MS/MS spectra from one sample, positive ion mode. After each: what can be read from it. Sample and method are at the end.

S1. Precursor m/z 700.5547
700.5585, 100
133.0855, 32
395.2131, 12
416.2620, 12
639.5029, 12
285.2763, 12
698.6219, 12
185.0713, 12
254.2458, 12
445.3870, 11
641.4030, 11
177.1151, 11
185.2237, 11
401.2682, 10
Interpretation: Tentative composition C36H78NO11+. A better scan would help confirm this. Retention 7.9 min.

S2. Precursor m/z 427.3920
427.3920, 100 <C30H51O+ (precursor)>
409.3813, 41 <C30H49+ (H2O lost)>
191.1798, 29 <C14H23+>
149.1339, 22 <C11H17+>
123.1183, 21 <C9H15+>
219.2088, 17 <C16H27+>
135.1165, 17 <C10H15+>
207.1730, 17 <C14H23O+>
95.0844, 14 <C7H11+>
109.1015, 11 <C8H13+>
163.1490, 11 <C12H19+>
177.1644, 10 <C13H21+>
217.1932, 10 <C16H25+>
133.1030, 9
Interpretation: Likely formula C30H50O ([M+H]+, ion C30H51O+). Class: Prenol lipids. Retention 8.0 min.
Structure candidates for C30H50O [M+H]+, most likely first: Friedelin, CC1C(=O)CCC2C1(C)CCC1C2(C)CCC2(C)C3CC(C)(C)CCC3(C)CCC12C (0.39); beta-amyrin, CC1(C)CCC2(C)CCC3(C)C(=CCC4C5(C)CCC(O)C(C)(C)C5CCC43C)C2C1 (0.06); hopenol B, C=C(C)C1CCC2(C)C1CCC1(C)C2CCC2C3(C)CCC(O)C(C)(C)C3CCC21C (0.05); lanosterol, CC(C)=CCCC(C)C1CCC2(C)C3=C(CCC12C)C1(C)CCC(O)C(C)(C)C1CC3 (0.04); none of these (0.46)

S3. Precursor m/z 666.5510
145.1233, 100 <C8H17O2+>
649.5259, 43 <C36H73O9+ (NH3 lost)>
289.2330, 28
666.5565, 20 <C36H76NO9+ (precursor)>
217.1820, 16
505.4138, 12 <C28H57O7+>
663.4480, 10
228.1176, 9
433.3495, 9 <C24H49O6+>
650.5276, 7
643.5776, 7
257.2221, 7
361.2909, 6
297.1498, 6
Interpretation: Likely formula C36H72O9 ([M+NH4]+, ion C36H76NO9+). Retention 8.0 min.
Structure candidates for C36H72O9 [M+NH4]+, most likely first: 1,6,11,16,21,26,31,36,41-nonaoxacyclopentatetracontane, C1CCOCCCCOCCCCOCCCCOCCCCOCCCCOCCCCOCCCCOCCCCOC1 (0.47); CCC1COC(CC)COC(CC)COC(CC)COC(CC)COC(CC)COC(CC)COC(CC)COC(CC)CO1 (in silico) (0.03); none of these (0.50)

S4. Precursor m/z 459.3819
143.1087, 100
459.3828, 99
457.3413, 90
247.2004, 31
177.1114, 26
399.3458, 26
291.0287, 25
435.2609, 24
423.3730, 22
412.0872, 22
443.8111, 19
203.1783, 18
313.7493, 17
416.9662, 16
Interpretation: Tentative composition C30H51O3+. A better scan would help confirm this. Some main peaks are unassigned, so the spectrum may be mixed. Retention 8.0 min.

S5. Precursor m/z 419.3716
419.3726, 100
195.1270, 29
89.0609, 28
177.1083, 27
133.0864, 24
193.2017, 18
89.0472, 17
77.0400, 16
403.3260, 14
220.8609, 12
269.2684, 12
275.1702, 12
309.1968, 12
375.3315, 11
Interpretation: Tentative composition C24H51O5+. A better scan would help confirm this. Retention 8.1 min.

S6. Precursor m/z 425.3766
425.3773, 100 <C30H49O+ (precursor)>
423.3073, 32
231.1719, 13 <C16H23O+>
219.2097, 11 <C16H27+>
205.1945, 10 <C15H25+>
407.3640, 9 <C30H47+ (H2O lost)>
423.3647, 7
189.1644, 6 <C14H21+>
219.1723, 6 <C15H23O+>
163.1469, 6 <C12H19+>
217.1956, 5 <C16H25+>
271.2060, 5 <C19H27O+>
193.1940, 5 <C14H25+>
191.1785, 5 <C14H23+>
Interpretation: Likely formula C30H48O ([M+H]+, ion C30H49O+). A better scan would help confirm this. Retention 8.1 min.

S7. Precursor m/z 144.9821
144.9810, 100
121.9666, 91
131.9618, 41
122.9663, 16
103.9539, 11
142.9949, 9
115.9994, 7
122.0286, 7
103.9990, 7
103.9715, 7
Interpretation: Likely inorganic or metal-containing ion. Retention 8.1 min.

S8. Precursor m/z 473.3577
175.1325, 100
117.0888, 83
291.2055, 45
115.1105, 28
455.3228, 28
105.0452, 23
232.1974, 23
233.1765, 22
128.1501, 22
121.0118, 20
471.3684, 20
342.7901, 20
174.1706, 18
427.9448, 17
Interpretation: Tentative composition C30H49O4+. A better scan would help confirm this. Some main peaks are unassigned, so the spectrum may be mixed. Retention 8.2 min.

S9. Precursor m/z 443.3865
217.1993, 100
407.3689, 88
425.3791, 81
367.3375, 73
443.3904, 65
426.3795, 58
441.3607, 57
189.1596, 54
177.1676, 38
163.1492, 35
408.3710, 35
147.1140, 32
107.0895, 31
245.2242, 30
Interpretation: Tentative composition C30H51O2+. Some main peaks are unassigned, so the spectrum may be mixed. Retention 8.2 min.

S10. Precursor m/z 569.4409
261.2237, 100 <C18H29O+>
566.6261, 50
567.6260, 38
319.2603, 32 <C21H35O2+>
569.4443, 30 <C33H61O7+ (precursor)>
262.2329, 19
175.1284, 17
301.2524, 15 <C21H33O+>
377.2961, 15
309.2040, 13 <C18H29O4+>
251.1690, 13
320.2719, 13
193.1239, 13 <C12H17O2+>
89.0614, 12
Interpretation: Tentative composition C33H61O7+. Retention 8.2 min.
Structure candidates for C33H60O7 [M+H]+, most likely first: CCCCCCCCCc1ccc(OCC(C)OCC(C)OCC(C)OCC(C)OCC(C)OCC(C)O)cc1 (0.12); none of these (0.88)

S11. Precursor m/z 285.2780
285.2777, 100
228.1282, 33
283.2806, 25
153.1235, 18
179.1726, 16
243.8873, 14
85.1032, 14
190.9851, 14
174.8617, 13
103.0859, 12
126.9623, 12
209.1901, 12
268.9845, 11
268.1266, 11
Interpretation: Ion formula C18H37O2+; adduct and structure open. A better scan would help confirm this. Some main peaks are unassigned, so the spectrum may be mixed. Retention 8.2 min.

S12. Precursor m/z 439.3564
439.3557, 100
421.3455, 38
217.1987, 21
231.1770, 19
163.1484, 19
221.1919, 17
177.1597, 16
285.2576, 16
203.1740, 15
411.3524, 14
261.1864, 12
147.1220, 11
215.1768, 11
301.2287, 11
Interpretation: Ion formula C30H47O2+; adduct and structure open. Retention 8.3 min.

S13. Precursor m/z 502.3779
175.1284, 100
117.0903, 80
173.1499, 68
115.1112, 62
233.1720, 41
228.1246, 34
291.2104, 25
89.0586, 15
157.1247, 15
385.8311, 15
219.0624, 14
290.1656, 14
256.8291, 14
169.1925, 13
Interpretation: Low-mass fragments fit 89.0586 C4H9O2+. Retention 8.3 min.

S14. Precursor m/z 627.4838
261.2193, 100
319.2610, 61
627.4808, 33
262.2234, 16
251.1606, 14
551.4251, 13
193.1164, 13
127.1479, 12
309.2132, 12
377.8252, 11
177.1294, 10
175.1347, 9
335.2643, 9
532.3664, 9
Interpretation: Low-mass fragments fit 127.1479 C9H19+. Retention 8.3 min.

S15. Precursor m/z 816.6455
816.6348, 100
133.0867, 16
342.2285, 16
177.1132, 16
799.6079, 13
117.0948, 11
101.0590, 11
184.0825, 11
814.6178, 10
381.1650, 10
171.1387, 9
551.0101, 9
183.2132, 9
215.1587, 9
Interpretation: Tentative composition C42H90NO13+. A better scan would help confirm this. Retention 8.5 min.

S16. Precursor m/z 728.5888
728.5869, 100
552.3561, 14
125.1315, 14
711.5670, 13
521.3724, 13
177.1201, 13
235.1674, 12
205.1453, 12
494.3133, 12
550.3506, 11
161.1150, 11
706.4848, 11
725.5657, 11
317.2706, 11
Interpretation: Tentative composition C38H82NO11+. A better scan would help confirm this. Retention 8.5 min.

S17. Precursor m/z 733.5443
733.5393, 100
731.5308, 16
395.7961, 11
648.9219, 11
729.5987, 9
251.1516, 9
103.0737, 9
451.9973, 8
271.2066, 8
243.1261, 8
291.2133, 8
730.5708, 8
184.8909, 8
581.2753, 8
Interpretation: Tentative composition C38H78NaO11+. This ion alone may not settle the call. Retention 8.5 min.

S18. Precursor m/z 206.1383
206.1385, 100 <C9H20NO4+ (precursor)>
188.1290, 17 <C9H18NO3+ (H2O lost)>
170.1213, 7
190.0757, 3
102.0561, 2 <C4H8NO2+>
76.0771, 2 <C3H10NO+>
77.0791, 1
Interpretation: [M+H]+ of C9H19NO4; probably Dexpanthenol, CC(C)(CO)C(O)C(=O)NCCCO or a near isomer. Class: Fatty Acyls. Retention 8.5 min.
Structure candidates for C9H19NO4 [M+H]+, most likely first: Dexpanthenol, CC(C)(CO)C(O)C(=O)NCCCO (0.37); 2,2-dihydroxy-N-(3-hydroxypropyl)-3,3-dimethylbutanamide, CC(C)(C)C(O)(O)C(=O)NCCCO (0.03); CC(O)CNC(=O)C(O)C(C)(C)CO (in silico) (0.03); none of these (0.57)

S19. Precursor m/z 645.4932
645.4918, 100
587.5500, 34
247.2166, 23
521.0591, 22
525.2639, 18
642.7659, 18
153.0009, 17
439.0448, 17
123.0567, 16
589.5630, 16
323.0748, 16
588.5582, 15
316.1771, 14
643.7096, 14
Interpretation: Tentative composition C34H70NaO9+. This ion alone may not settle the call. Some main peaks are unassigned, so the spectrum may be mixed. Retention 8.6 min.

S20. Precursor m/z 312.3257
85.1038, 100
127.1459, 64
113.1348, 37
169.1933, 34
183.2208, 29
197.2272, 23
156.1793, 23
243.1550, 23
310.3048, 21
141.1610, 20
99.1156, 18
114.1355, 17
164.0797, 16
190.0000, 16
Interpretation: Tentative composition C20H42NO+. A better scan would help confirm this. Some main peaks are unassigned, so the spectrum may be mixed. Retention 8.6 min.

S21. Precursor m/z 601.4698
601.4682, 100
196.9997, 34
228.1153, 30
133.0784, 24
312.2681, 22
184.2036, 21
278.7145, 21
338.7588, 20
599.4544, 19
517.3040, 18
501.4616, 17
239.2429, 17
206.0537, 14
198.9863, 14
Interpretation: Tentative composition C32H66NaO8+. This ion alone may not settle the call. Retention 8.6 min.

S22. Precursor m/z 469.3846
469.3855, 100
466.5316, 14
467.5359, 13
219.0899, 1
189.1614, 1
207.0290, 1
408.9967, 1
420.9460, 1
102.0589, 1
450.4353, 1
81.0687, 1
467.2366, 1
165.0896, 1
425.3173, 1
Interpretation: Ion formula C26H54NaO5+; adduct and structure open. This ion alone may not settle the call. Retention 8.6 min.

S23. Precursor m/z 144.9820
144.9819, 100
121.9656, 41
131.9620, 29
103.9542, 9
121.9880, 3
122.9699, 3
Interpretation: Likely inorganic or metal-containing ion. Retention 8.7 min.

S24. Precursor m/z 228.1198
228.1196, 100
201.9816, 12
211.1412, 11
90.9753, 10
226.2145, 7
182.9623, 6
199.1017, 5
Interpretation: Ion formula C9H19NNaO4+; adduct and structure open. This ion alone may not settle the call. Retention 8.7 min.

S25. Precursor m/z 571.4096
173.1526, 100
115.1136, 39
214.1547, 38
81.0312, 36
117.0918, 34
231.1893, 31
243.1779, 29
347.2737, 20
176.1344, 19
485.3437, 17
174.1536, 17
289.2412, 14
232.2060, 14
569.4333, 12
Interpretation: Not annotated. Retention 8.8 min.

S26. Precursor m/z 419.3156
127.1496, 100 <C9H19+>
149.0216, 59 <C8H5O3+>
85.1013, 37 <C6H13+>
113.1199, 24
275.1664, 23 <C17H23O3+>
124.0874, 21
150.0240, 20
293.1676, 20
149.1311, 17 <C11H17+>
188.1463, 17
128.1550, 15
167.0265, 15
294.1861, 15
318.1476, 14
Interpretation: Likely formula C26H42O4 ([M+H]+, ion C26H43O4+). A better scan would help confirm this. Retention 8.8 min.
Structure candidates for C26H42O4 [M+H]+, most likely first: Diisononyl phthalate, CC(C)CCCCCCOC(=O)c1ccccc1C(=O)OCCCCCCC(C)C (0.27); none of these (0.73)

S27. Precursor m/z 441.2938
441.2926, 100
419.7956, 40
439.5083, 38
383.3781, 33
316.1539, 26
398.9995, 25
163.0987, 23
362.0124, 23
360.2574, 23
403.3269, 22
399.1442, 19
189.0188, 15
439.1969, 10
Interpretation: Tentative composition C26H42NaO4+. This ion alone may not settle the call. Some main peaks are unassigned, so the spectrum may be mixed. Retention 8.8 min.

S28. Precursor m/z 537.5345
282.2791, 100 <C18H36NO+>
537.5331, 96 <C34H69N2O2+ (precursor)>
299.3039, 26 <C18H39N2O+>
281.2949, 15 <C18H37N2+>
283.2803, 14
534.5924, 7
Interpretation: [M+H]+ of C34H68N2O2; a weak lead is N-[2-(hexadecanoylamino)ethyl]hexadecanamide, CCCCCCCCCCCCCCCC(=O)NCCNC(=O)CCCCCCCCCCCCCCC or something close to it. Class: Fatty Acyls. Retention 8.9 min.
Structure candidates for C34H68N2O2 [M+H]+, most likely first: N-[2-(hexadecanoylamino)ethyl]hexadecanamide, CCCCCCCCCCCCCCCC(=O)NCCNC(=O)CCCCCCCCCCCCCCC (0.67); none of these (0.33)

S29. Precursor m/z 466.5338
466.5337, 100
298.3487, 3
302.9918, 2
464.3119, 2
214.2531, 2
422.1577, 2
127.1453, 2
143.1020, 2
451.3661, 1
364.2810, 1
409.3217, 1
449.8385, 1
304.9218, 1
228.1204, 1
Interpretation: Tentative composition C32H68N+. Retention 8.9 min.

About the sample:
Organism: Homo sapiens
Instrument: maXis
Preparation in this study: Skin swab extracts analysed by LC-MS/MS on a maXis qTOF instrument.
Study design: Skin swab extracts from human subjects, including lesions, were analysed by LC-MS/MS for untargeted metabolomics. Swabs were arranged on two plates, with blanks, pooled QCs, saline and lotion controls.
Material: skin swab extract
Dataset: skin swabs
